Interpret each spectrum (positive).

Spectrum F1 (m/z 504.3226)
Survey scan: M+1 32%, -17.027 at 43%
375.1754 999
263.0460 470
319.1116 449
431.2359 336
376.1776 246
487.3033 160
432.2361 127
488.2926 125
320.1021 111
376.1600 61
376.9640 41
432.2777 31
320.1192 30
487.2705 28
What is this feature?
Best ion formula, uncertain: C29H47NO4P+. RT 1.8 min. Collision energy 20.

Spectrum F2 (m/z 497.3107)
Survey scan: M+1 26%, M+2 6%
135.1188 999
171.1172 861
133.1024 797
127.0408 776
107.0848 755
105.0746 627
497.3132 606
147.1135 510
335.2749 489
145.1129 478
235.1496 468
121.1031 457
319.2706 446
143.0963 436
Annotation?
Small ions: 171.1172 C13H15+, 107.0848 C8H11+. No formula scored well. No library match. RT 1.6 min. Collision energy 20.

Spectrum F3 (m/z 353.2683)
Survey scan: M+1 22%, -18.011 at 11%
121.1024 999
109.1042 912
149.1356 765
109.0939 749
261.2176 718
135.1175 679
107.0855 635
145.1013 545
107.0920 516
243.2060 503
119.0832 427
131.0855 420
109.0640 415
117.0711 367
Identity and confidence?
Ion formula C21H37O4+; adduct and structure open. Some main peaks are unassigned, so the spectrum may be mixed. RT 1.5 min. Collision energy 20.

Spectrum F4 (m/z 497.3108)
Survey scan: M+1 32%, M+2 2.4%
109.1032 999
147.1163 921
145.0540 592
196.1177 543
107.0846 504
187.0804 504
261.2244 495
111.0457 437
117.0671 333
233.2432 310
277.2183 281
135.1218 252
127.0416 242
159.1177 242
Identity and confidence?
Small ions: 159.1177 C12H15+, 147.1163 C11H15+. No formula scored well. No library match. RT 1.6 min. Collision energy 20.

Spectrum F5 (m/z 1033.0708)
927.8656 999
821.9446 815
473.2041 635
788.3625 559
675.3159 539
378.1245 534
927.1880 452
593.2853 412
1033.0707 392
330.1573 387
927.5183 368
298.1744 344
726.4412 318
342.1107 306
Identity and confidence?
Likely multiply charged ion. Another ion of the same compound would help confirm this. The spectrum may be mixed. RT 2.0 min. Collision energy 20.

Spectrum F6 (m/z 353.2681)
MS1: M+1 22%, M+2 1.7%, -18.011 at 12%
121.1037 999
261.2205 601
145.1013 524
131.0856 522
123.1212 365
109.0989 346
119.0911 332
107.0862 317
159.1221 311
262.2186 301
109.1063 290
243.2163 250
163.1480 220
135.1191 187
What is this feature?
Ion formula C21H37O4+; adduct and structure open. Some main peaks are unassigned, so the spectrum may be mixed. RT 1.5 min. Collision energy 20.

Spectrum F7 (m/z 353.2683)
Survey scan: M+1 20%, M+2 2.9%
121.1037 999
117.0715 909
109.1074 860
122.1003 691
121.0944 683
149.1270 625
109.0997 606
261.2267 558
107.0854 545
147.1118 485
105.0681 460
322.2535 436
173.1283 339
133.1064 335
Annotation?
Small ions: 147.1118 C6H15N2O2+, 107.0854 C8H11+. No formula scored well. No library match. RT 1.6 min. Collision energy 20.

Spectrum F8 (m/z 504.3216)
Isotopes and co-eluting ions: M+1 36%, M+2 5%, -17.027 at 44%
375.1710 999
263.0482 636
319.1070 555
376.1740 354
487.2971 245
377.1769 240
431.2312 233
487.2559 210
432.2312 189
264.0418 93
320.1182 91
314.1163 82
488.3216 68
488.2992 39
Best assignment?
Losses from the precursor: NH3 to 487.2971. Tentative formulas, best first: C31H42N3O3+ 0.18. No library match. RT 1.8 min. Collision energy 20.

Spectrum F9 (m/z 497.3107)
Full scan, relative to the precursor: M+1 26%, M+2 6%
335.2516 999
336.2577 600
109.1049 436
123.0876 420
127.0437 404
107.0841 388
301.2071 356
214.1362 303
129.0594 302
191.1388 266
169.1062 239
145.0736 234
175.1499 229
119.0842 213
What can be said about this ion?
No formula scored well. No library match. RT 1.6 min. Collision energy 20.

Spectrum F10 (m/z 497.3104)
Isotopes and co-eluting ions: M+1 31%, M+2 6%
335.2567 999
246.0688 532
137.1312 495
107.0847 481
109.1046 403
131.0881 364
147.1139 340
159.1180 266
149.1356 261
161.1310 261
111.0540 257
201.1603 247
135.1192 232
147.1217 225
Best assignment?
No formula scored well. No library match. RT 1.5 min. Collision energy 20.

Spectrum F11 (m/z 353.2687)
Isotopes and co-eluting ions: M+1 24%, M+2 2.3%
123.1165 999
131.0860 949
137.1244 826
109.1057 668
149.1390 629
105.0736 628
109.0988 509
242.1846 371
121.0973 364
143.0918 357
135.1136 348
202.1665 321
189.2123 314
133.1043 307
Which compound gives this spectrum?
Ion formula C21H37O4+; adduct and structure open. A better scan would help confirm this. Some main peaks are unassigned, so the spectrum may be mixed. RT 1.5 min. Collision energy 20.

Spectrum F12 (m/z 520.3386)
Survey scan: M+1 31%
184.0740 999 C5H15NO4P+
185.0800 92
118.0471 35
184.1584 33
125.0043 28
166.0610 25
184.0275 21
Best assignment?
Probably LPC 18:2, C26H50NO7P, as [M+H]+. RT 1.6 min. Collision energy 20.

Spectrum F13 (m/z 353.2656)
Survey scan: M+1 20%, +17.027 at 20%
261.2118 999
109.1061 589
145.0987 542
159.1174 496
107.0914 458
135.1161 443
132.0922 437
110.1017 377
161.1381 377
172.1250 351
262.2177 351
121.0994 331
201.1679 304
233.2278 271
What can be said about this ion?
Best ion formula, uncertain: C21H37O4+. A better scan would help confirm this. Some main peaks are unassigned, so the spectrum may be mixed. RT 2.0 min. Collision energy 20.

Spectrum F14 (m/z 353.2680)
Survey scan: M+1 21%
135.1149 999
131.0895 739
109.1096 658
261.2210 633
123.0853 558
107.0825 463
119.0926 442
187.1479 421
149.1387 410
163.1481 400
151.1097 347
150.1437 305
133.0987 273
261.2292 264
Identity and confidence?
Ion formula C21H37O4+; adduct and structure open. A better scan would help confirm this. Some main peaks are unassigned, so the spectrum may be mixed. RT 1.6 min. Collision energy 20.

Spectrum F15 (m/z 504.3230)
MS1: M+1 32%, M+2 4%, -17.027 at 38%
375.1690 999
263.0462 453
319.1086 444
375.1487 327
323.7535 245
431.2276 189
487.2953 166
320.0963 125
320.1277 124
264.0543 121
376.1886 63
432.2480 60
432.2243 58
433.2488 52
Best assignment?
Best ion formula, uncertain: C29H47NO4P+. A better scan would help confirm this. RT 1.9 min. Collision energy 20.

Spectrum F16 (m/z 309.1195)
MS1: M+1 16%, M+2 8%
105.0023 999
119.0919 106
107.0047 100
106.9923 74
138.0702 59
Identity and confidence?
Tentative formulas, best first: C16H16F3N2O+ 0.47. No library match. RT 1.3 min. Collision energy 20.

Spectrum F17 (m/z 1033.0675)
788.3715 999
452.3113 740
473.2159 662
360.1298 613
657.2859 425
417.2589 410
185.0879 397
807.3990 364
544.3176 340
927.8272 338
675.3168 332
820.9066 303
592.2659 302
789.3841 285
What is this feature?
Likely multiply charged ion. Another ion of the same compound would help confirm this. The spectrum may be mixed. RT 2.0 min. Collision energy 20.

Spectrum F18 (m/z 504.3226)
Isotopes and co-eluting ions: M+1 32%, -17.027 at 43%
375.1739 999 C21H28O4P+
263.0478 514
319.1066 320
431.2292 205
376.1757 196
319.1236 170
487.2876 119
487.3091 113
320.1225 76
431.2561 73
432.2347 65
320.0996 38
431.1952 36
488.2896 36
Which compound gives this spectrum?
Best ion formula, uncertain: C29H47NO4P+. RT 1.8 min. Collision energy 20.
Candidates for C29H43O4P [M+NH4]+, with the chance of each: CC(C)(C)c1cc2c(c(C(C)(C)C)c1)OP(=O)(O)Oc1c(cc(C(C)(C)C)cc1C(C)(C)C)C2, p=0.45; not listed, p=0.55

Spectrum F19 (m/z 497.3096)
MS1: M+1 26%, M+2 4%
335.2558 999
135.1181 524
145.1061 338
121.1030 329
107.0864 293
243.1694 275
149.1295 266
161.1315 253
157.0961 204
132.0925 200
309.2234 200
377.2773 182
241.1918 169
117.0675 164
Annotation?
Small ions: 107.0864 C8H11+. No formula scored well. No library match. RT 1.5 min. Collision energy 20.

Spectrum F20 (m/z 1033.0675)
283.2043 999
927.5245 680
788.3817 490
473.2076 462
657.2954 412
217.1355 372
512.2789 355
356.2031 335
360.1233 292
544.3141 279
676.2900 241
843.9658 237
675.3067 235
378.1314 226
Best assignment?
Likely multiply charged ion. Another ion of the same compound would help confirm this. The spectrum may be mixed. RT 2.0 min. Collision energy 20.

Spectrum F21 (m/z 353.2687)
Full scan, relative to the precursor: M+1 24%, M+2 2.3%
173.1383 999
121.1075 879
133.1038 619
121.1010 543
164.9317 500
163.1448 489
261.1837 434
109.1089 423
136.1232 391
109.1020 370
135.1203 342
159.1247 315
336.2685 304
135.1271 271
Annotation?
Ion formula C21H37O4+; adduct and structure open. A better scan would help confirm this. Some main peaks are unassigned, so the spectrum may be mixed. RT 1.5 min. Collision energy 20.

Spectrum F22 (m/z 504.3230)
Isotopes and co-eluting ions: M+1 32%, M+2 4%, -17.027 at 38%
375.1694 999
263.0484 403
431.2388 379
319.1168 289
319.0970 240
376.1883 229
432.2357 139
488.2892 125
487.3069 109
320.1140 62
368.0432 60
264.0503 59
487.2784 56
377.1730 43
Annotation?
Best ion formula, uncertain: C29H47NO4P+. A better scan would help confirm this. RT 1.9 min. Collision energy 20.

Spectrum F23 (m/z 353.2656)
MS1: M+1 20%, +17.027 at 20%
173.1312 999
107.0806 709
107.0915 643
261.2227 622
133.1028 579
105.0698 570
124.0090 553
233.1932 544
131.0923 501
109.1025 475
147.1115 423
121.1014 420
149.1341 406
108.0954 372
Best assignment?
Best ion formula, uncertain: C21H37O4+. A better scan would help confirm this. Some main peaks are unassigned, so the spectrum may be mixed. RT 2.0 min. Collision energy 20.

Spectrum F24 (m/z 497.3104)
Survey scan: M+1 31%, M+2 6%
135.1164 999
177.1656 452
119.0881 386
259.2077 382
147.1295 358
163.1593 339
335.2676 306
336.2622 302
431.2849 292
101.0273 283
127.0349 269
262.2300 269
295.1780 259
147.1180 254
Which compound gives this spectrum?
Small ions: 135.1164 C10H15+. No formula scored well. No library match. RT 1.5 min. Collision energy 20.

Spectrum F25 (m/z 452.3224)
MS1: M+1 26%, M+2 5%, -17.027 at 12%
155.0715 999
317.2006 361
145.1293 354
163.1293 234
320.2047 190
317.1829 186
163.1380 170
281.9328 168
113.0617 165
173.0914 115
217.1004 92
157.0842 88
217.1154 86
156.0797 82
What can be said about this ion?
Best ion formula, uncertain: C22H46NO8+. A better scan would help confirm this. Some main peaks are unassigned, so the spectrum may be mixed. RT 1.1 min. Collision energy 20.

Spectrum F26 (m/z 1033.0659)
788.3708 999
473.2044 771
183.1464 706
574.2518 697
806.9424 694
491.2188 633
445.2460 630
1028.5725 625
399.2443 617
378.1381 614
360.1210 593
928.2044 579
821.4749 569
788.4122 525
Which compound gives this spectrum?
Likely multiply charged ion. Another ion of the same compound would help confirm this. The spectrum may be mixed. RT 2.0 min. Collision energy 20.

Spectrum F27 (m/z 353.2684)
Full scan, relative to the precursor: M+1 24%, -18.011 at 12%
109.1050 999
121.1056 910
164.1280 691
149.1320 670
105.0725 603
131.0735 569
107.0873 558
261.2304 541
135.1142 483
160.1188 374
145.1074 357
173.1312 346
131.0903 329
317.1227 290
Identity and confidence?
Best ion formula, uncertain: C21H37O4+. A better scan would help confirm this. Some main peaks are unassigned, so the spectrum may be mixed. RT 1.6 min. Collision energy 20.

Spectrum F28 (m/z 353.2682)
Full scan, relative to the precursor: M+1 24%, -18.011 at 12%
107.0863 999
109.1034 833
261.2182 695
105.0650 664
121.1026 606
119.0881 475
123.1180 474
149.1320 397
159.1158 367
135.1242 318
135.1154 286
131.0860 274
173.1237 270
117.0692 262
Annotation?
Ion formula C21H37O4+; adduct and structure open. A better scan would help confirm this. Some main peaks are unassigned, so the spectrum may be mixed. RT 1.5 min. Collision energy 20.

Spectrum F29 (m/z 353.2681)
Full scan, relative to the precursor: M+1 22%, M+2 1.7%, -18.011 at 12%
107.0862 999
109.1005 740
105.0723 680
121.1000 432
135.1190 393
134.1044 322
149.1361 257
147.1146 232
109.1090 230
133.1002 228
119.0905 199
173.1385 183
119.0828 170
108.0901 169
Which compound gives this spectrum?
Best ion formula, uncertain: C21H37O4+. Some main peaks are unassigned, so the spectrum may be mixed. RT 1.5 min. Collision energy 20.

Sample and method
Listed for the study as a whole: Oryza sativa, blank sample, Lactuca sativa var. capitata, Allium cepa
Acquired on: Waters Xevo G2 Q-Tof
Sample: cultivar: Hime tougan; growth med: soil (promix and vermiculite); organism: Benincasa hispida
Title: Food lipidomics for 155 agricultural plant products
